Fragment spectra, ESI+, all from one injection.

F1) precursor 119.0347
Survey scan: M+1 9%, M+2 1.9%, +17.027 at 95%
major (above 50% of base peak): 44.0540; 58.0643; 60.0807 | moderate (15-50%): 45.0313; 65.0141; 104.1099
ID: Best ion formula, uncertain: C5H3N4+. A better scan would help confirm this. Much of the strong signal is not assigned to this ion. Retention 3.5 min.

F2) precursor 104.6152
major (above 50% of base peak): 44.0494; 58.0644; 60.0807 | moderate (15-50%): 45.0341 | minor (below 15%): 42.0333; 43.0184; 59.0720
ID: No annotation. The spectrum may be mixed. Retention 3.5 min.

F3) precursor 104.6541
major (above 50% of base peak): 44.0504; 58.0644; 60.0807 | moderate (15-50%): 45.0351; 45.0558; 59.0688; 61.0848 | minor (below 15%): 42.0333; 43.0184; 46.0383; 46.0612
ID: Not annotated. The spectrum may be mixed. Retention 3.5 min.

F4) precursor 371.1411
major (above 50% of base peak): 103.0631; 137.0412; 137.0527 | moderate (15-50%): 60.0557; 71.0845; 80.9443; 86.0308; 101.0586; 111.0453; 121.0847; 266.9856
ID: Low-mass fragments fit 121.0847 C5H13O3+, 111.0453 C6H7O2+, 71.0845 C5H11+. The spectrum may be mixed. Retention 3.6 min.

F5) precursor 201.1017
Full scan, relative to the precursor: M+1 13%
major (above 50% of base peak): 132.0794 [C9H10N+ (C3H3NO lost)]; 159.0851 | moderate (15-50%): 43.0175 [C2H3O+]; 115.0568; 117.0550; 130.0588; 142.0641 [C10H8N+ (C2H5NO lost)]; 158.0871; 159.1028 | minor (below 15%): 115.0477; 116.0522; 117.0657; 118.0621; 129.0639; 142.0758; 156.0793 [C11H10N+ (CH3NO lost)]; 171.1303
ID: The ion is C12H13N2O+. A better scan would help confirm this. (p = 0.96). Retention 3.5 min.
Chance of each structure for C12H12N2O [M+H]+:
  CC1=NCC(c2c[nH]c3ccccc23)O1 (in silico): 0.06
  CC(=O)N1C=c2cccc3c2=C(CN3)C1: 0.05
  other: 0.89

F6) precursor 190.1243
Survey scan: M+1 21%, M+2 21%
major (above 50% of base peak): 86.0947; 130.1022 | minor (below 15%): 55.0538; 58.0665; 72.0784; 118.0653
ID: Best ion formula, uncertain: C9H18NO3+. The selected precursor is its M+2 isotope peak. Retention 3.5 min.

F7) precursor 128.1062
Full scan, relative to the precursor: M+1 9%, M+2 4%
major (above 50% of base peak): 43.0174 [C2H3O+ (C5H11N lost)]; 43.0571
ID: Best ion formula, uncertain: C7H14NO+. Another ion of the same compound would help confirm this. (p = 0.57). Retention 3.6 min.

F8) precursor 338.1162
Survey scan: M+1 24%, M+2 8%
major (above 50% of base peak): 100.0216 [C4H6NS+] | moderate (15-50%): 71.0371; 203.0501 | minor (below 15%): 57.0664; 59.0601; 67.0397; 69.0742; 71.0845; 73.0312; 81.0733; 83.0797; 86.0048; 86.0543; 88.0643; 90.0614; 91.0523; 93.0693; 95.0851; 97.0616; 97.1004; 101.0558; 102.0570; 105.0873; 107.0846; 109.0949; 117.0399; 130.0429; 135.1102; 136.0773; 137.0396; 145.0409; 157.0377; 158.0306; 177.0391; 179.0435 [C8H7N2O3+]; 235.0856 [C15H11N2O+]
ID: Best ion formula, uncertain: C15H20N3O4S+. The call may need more than this one scan. (p = 0.62). Retention 3.6 min.
Chance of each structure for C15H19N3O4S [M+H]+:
  DansylAla, CN(C)c1cccc2c(S(=O)(=O)NCC(N)C(=O)O)cccc12: 0.08
  CCOC(=O)NNS(=O)(=O)c1cccc2c(N(C)C)cccc12 (in silico): 0.07
  other: 0.85

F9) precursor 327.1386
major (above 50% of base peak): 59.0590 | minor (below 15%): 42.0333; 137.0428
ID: Formula candidates: C11H23N2O9+, score 0.20. Low-mass fragments fit 59.0590 C2H7N2+, 42.0333 C2H4N+. Retention 3.5 min.

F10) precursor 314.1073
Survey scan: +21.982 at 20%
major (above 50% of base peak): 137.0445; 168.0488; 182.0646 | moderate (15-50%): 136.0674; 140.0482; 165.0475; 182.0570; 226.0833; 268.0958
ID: Neutral losses: C5H8O4 to 182.0646, C6H10O4 to 168.0488. Retention 3.6 min.

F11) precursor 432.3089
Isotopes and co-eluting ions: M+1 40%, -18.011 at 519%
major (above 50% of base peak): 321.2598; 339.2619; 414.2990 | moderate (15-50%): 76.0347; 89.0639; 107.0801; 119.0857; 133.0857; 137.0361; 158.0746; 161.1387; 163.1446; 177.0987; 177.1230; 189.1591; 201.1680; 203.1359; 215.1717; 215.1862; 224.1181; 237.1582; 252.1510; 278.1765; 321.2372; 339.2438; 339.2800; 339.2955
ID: Best ion formula, uncertain: C26H42NO4+. Much of the strong signal is not assigned to this ion. Retention 3.6 min.

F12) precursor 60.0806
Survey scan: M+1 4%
major (above 50% of base peak): 44.0503 [C2H6N+ (CH4 lost)] | moderate (15-50%): 43.0184 | minor (below 15%): 42.0342; 43.0387; 43.9208; 45.0596; 60.0817 [C3H10N+ precursor]
ID: Best ion formula, uncertain: C3H10N+. Possibly formed in the source. (p = 0.90). Retention 3.5 min.

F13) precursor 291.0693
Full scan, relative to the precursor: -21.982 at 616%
major (above 50% of base peak): 159.0283 | minor (below 15%): 146.0596 [C9H8NO+]; 256.1048
ID: The ion is C10H12N4NaO5+. Another ion of the same compound would help confirm this. (p = 0.97). Retention 3.6 min.

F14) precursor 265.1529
major (above 50% of base peak): 136.0640 | minor (below 15%): 56.0487 [C3H6N+]; 61.0122; 76.0372; 82.0313; 82.0657; 102.0342; 102.0540; 114.0326; 114.0416; 114.0566; 116.0113; 120.0831; 148.0568; 162.0319; 177.0633; 178.0725; 178.0875; 205.0310; 217.0599; 217.0724; 217.0827
ID: Best ion formula, uncertain: C14H21N2O3+. A better scan would help confirm this. (p = 0.69). Retention 3.5 min.

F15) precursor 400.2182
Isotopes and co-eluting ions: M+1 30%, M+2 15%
major (above 50% of base peak): 169.0977 [C8H13N2O2+] | moderate (15-50%): 70.0598; 141.1010 [C7H13N2O+]; 169.0867 [C9H13O3+]; 232.1214; 240.1192 [C7H18N3O6+]; 240.1431; 400.2198 [C17H30N5O6+ precursor]
ID: C17H30N5O6+; most likely C17H29N5O6 as [M+H]+. No structure assigned. A better scan would help confirm this. (p = 0.80). Retention 3.5 min.
Chance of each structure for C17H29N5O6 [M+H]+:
  CC(N)C(=O)N1CCCC1C(=O)NC(C)C(=O)NC(C)C(=O)NC(C)C(=O)O (in silico): 0.09
  CC(NC(=O)C(C)NC(=O)C(C)NC(=O)C(C)NC(=O)C1CCCN1)C(=O)O: 0.04
  other: 0.87

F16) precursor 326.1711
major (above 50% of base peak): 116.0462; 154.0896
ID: Best ion formula, uncertain: C15H29KNO4+. Another ion of the same compound would help confirm this. (p = 0.56) The spectrum may be mixed. Retention 3.5 min.

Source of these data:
Organism: Homo sapiens
Acquired on: ABI Sciex 6600 TripleTOF
Run details: strain: PLC/PRF/5 (PLC) hepatocellular carcinoma cell line; material: Cultured cells; genotype: circLARP2 knockout; chromatography: HILIC; ACQUITY UPLC BEH Amide (100 x 2.1mm,1.7um)
Study: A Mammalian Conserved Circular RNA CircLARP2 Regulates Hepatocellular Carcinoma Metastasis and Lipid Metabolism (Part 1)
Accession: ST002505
